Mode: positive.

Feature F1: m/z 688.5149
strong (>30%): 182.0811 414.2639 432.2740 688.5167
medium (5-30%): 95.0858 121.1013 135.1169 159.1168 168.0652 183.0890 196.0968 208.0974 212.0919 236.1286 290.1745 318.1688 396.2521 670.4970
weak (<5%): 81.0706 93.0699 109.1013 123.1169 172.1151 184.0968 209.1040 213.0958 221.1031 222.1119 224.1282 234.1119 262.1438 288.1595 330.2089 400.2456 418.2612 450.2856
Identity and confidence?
Likely formula C41H69NO7 ([M+H]+, ion C41H70NO7+). Confidence 0.74. Observed at 449 s.
Peak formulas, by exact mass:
95.0858 C7H11+
121.1013 C9H13+
135.1169 C10H15+
159.1168 C12H15+
168.0652 C8H10NO3+
182.0811 C9H12NO3+
183.0890 C9H13NO3+•
196.0968 C10H14NO3+
208.0974 C11H14NO3+
212.0919 C10H14NO4+
222.1119 C12H16NO3+
224.1282 C12H18NO3+
234.1119 C13H16NO3+
236.1286 C13H18NO3+
262.1438 C15H20NO3+
290.1745 C17H24NO3+
318.1688 C18H24NO4+
330.2089 C20H28NO3+
414.2639 C25H36NO4+
432.2740 C25H38NO5+
450.2856 C25H40NO6+
688.5167 C41H70NO7+ precursor

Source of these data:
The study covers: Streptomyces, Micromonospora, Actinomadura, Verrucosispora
MS platform: Q Exactive
Extract: ethyl acetate
Medium: medium A1
Material: bacterial culture crude extract
Strain: PTE-035
Time: 7 days
Method: Q Exactive, C18, positive mode
Data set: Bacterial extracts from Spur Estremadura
